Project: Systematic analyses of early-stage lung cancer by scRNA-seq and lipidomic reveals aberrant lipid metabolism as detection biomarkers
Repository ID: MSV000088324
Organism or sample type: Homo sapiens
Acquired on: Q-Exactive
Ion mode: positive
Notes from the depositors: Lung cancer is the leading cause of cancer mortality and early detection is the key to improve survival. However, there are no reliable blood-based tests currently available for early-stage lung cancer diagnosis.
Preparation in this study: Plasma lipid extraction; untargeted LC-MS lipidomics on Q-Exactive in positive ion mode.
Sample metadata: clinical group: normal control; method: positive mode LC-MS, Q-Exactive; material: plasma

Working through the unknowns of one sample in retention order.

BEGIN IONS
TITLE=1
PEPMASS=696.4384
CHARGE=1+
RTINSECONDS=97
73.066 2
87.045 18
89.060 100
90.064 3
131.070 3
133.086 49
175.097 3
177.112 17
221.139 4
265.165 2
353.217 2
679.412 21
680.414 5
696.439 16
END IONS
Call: Likely HO-PEG15-OH, OCCOCCOCCOCCOCCOCCOCCOCCOCCOCCOCCOCCOCCOCCOCCO (C30H62O16, [M+NH4]+). Class: Organooxygen compounds.
Chance of each structure for C30H62O16 [M+NH4]+: HO-PEG15-OH, OCCOCCOCCOCCOCCOCCOCCOCCOCCOCCOCCOCCOCCOCCOCCO, p=0.87; not listed, p=0.13
Assigned peaks: 87.045: C4H7O2+; 89.060: C4H9O2+; 133.086: C6H13O3+; 177.112: C8H17O4+; 679.412: C30H63O16+ loss of NH3; 696.439: C30H66NO16+ precursor

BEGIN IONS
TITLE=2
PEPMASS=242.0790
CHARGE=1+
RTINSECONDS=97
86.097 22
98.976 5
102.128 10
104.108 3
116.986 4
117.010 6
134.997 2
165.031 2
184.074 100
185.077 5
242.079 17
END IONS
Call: Formula candidates: C7H17NO6P+, score 0.57. If C7H17NO6P+: fragment formulas: 184.074 C5H15NO4P+, 102.128 C6H16N+, 86.097 C5H12N+.

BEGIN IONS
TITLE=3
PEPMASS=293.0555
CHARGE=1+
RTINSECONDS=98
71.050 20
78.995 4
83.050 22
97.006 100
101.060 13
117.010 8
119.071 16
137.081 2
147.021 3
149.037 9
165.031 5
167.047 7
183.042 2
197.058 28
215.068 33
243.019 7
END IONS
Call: C7H19O8P2+; most likely C7H18O8P2 as [M+H]+. No structure assigned. Class: Organic phosphonic acids and derivatives. This scan alone may not settle the call.
Chance of each structure for C7H18O8P2 [M+H]+: CP(=O)(O)OCC(CO)(CO)COP(C)(=O)O, p=0.37; not listed, p=0.63
Assigned peaks: 71.050: C4H7O+; 83.050: C5H7O+; 97.006: CH6O3P+; 101.060: C5H9O2+; 119.071: C5H11O3+; 149.037: C5H10O3P+; 165.031: C5H10O4P+; 167.047: C5H12O4P+; 197.058: C6H14O5P+ loss of CH5O3P; 243.019: C6H13O6P2+ loss of CH6O2

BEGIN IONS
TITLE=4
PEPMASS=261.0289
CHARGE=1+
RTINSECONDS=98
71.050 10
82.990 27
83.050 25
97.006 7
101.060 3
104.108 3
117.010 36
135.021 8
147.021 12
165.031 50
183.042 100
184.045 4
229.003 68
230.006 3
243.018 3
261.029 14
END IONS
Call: Likely calcium adduct ion: CaC8H13O7+.

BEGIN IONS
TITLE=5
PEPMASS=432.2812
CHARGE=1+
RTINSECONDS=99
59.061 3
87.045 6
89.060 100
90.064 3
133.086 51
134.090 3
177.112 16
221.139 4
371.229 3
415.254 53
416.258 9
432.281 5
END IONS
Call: Likely Nonaethylene glycol, OCCOCCOCCOCCOCCOCCOCCOCCOCCO (C18H38O10, [M+NH4]+). Class: Organooxygen compounds.
Chance of each structure for C18H38O10 [M+NH4]+: Nonaethylene glycol, OCCOCCOCCOCCOCCOCCOCCOCCOCCO, p=0.87; not listed, p=0.13
Assigned peaks: 87.045: C4H7O2+; 89.060: C4H9O2+; 133.086: C6H13O3+; 177.112: C8H17O4+; 415.254: C18H39O10+ loss of NH3; 432.281: C18H42NO10+ precursor

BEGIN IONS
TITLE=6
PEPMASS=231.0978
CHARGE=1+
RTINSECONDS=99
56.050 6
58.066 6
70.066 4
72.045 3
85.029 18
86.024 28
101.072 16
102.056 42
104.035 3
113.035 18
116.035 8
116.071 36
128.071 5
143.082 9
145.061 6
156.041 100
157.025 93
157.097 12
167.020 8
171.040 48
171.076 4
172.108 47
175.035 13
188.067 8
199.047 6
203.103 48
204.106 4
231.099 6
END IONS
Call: C9H15N2O5+; most likely C9H14N2O5 as [M+H]+. No structure assigned. Class: Carboxylic acids and derivatives.
Assigned peaks: 56.050: C3H6N+; 58.066: C3H8N+; 85.029: C4H5O2+; 86.024: C3H4NO2+; 101.072: C4H9N2O+; 102.056: C4H8NO2+; 113.035: C4H5N2O2+; 116.035: C4H6NO3+; 116.071: C5H10NO2+; 128.071: C6H10NO2+; 143.082: C6H11N2O2+ loss of C3H4O3; 145.061: C5H9N2O3+ loss of C4H6O2; 157.025: C5H5N2O4+ loss of C4H10O; 157.097: C7H13N2O2+ loss of C2H2O3; 171.040: C6H7N2O4+ loss of C3H8O; 175.035: C5H7N2O5+ loss of C4H8; 203.103: C8H15N2O4+ loss of CO; 231.099: C9H15N2O5+ precursor

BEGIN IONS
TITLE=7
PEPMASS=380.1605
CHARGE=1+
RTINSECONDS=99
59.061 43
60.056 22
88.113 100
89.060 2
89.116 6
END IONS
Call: Ion formula probably C18H23FN3O5+. Another ion of the same compound would help confirm this.
Assigned peaks: 59.061: C2H7N2+; 88.113: C5H14N+

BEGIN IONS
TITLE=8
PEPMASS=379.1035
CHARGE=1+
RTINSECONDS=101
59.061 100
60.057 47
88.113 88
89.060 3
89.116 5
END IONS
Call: Small ions: 88.113 C5H14N+, 59.061 C2H7N2+. Formula candidates: C19H15N4O5+, score 0.19.

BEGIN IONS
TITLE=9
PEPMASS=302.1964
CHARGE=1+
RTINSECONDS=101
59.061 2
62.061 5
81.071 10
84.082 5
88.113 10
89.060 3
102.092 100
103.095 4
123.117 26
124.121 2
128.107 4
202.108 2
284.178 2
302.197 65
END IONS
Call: [M+H]+ of C15H27NO5; best candidate, uncertain: CC1(C)CC(OC(=O)CCC(=O)O)CC(C)(C)N1CCO.
Chance of each structure for C15H27NO5 [M+H]+: CC1(C)CC(OC(=O)CCC(=O)O)CC(C)(C)N1CCO, p=0.64; CC1(C)CC(O)CC(C)(C)N1CCOC(=O)CCC(=O)O, p=0.05; CCON1C(C)(C)CC(OC(=O)CCC(=O)O)CC1(C)C, p=0.04; CC(O)N1C(C)(C)CC(OC(=O)CCC(=O)O)CC1(C)C, p=0.03; not listed, p=0.24
Assigned peaks: 62.061: C2H8NO+; 81.071: C6H9+; 84.082: C5H10N+; 88.113: C5H14N+; 102.092: C5H12NO+; 123.117: C9H15+; 302.197: C15H28NO5+ precursor

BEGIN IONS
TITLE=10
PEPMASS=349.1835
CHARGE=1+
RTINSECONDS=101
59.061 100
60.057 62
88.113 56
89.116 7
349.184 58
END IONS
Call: Ion formula probably C14H30NaO8+. Another ion of the same compound would help confirm this. Some main peaks are unassigned, so the spectrum may be mixed.

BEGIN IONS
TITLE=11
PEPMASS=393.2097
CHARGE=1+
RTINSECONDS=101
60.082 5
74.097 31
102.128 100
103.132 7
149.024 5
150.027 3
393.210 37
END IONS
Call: Ion formula C16H34NaO9+; adduct and structure open. Another ion of the same compound would help confirm this. Some main peaks are unassigned, so the spectrum may be mixed.

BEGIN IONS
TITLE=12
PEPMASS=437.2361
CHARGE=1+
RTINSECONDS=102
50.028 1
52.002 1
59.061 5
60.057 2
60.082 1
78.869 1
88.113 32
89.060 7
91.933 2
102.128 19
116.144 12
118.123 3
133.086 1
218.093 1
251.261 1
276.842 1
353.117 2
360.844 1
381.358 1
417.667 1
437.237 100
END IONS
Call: Small ions: 118.123 C6H16NO+, 116.144 C7H18N+, 102.128 C6H16N+, 89.060 C4H9O2+, 88.113 C5H14N+, 59.061 C2H7N2+.

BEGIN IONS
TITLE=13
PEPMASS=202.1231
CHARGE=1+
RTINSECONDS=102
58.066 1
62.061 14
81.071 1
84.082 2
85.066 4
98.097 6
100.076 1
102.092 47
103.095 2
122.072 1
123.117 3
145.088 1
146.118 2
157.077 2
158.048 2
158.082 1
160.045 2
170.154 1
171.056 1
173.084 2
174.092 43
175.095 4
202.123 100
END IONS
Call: C13H16NO+; most likely C13H15NO as [M+H]+. No structure assigned. Class: Quinolines and derivatives.
Chance of each structure for C13H15NO [M+H]+: 6-ethoxy-2,4-dimethylquinoline, CCOc1ccc2nc(C)cc(C)c2c1, p=0.46; not listed, p=0.54
Assigned peaks: 62.061: C2H8NO+; 85.066: C5H9O+; 98.097: C6H12N+; 102.092: C5H12NO+; 174.092: C11H12NO+ loss of C2H4; 202.123: C13H16NO+ precursor

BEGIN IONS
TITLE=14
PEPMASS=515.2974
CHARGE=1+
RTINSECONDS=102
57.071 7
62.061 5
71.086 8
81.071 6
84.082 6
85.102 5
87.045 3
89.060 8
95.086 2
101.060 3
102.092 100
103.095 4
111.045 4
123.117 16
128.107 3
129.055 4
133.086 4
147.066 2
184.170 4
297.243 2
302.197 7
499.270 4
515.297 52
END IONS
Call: Small ions: 123.117 C9H15+, 89.060 C4H9O2+, 84.082 C5H10N+, 81.071 C6H9+, 71.086 C5H11+, 62.061 C2H8NO+, 57.071 C4H9+. Formula candidates: C25H43N2O9+, score 0.09.

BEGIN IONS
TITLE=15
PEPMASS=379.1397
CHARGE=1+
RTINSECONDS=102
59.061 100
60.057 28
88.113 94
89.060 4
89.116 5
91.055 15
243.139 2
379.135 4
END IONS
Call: Small ions: 91.055 C7H7+, 88.113 C5H14N+, 59.061 C2H7N2+. Formula candidates: C20H19N4O4+, score 0.35.

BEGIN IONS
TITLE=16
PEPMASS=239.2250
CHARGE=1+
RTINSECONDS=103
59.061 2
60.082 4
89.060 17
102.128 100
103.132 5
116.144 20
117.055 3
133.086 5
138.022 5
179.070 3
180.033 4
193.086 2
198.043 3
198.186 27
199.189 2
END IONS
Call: Small ions: 116.144 C7H18N+, 102.128 C6H16N+.

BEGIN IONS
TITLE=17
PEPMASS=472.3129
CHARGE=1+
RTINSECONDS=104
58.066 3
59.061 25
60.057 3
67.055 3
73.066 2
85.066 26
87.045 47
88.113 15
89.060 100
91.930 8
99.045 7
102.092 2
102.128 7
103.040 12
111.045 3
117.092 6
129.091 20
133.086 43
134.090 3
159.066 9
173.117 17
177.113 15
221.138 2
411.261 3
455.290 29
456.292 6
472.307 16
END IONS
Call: [M+NH4]+ of C21H42O10; best candidate, uncertain: C=CCOCCOCCOCCOCCOCCOCCOCCOCCOCCO. Class: Organooxygen compounds.
Chance of each structure for C21H42O10 [M+NH4]+: C=CCOCCOCCOCCOCCOCCOCCOCCOCCOCCO, p=0.52; C=CCC(O)COCCOCCOCCOCCOCCOCCOCCOCCO, p=0.03; not listed, p=0.45
Assigned peaks: 85.066: C5H9O+; 87.045: C4H7O2+; 89.060: C4H9O2+; 99.045: C5H7O2+; 103.040: C4H7O3+; 117.092: C6H13O2+; 129.091: C7H13O2+; 133.086: C6H13O3+; 159.066: C7H11O4+; 173.117: C9H17O3+; 177.113: C8H17O4+; 455.290: C21H43O10+ loss of NH3

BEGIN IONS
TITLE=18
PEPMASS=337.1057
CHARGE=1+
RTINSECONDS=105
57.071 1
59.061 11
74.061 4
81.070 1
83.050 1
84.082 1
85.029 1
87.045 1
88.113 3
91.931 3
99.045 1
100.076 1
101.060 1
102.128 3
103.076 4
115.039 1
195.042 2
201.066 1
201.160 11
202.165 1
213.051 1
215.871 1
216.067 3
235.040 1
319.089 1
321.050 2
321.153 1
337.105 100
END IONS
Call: Small ions: 102.128 C6H16N+, 88.113 C5H14N+, 87.045 C4H7O2+, 85.029 C4H5O2+, 84.082 C5H10N+, 81.070 C6H9+, 74.061 C3H8NO+, 59.061 C2H7N2+, 57.071 C4H9+.

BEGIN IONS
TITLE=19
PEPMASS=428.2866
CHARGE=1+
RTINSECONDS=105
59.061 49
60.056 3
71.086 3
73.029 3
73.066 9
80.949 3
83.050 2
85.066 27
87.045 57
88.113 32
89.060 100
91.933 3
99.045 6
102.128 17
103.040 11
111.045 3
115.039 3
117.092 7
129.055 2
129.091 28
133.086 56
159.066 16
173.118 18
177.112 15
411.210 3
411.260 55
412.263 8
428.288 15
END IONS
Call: Ion formula probably C19H42NO9+.
Assigned peaks: 73.066: C4H9O+; 85.066: C5H9O+; 87.045: C4H7O2+; 89.060: C4H9O2+; 99.045: C5H7O2+; 103.040: C4H7O3+; 117.092: C6H13O2+; 129.091: C7H13O2+; 133.086: C6H13O3+; 159.066: C7H11O4+; 173.118: C9H17O3+; 177.112: C8H17O4+; 411.260: C19H39O9+ loss of NH3; 428.288: C19H42NO9+ precursor
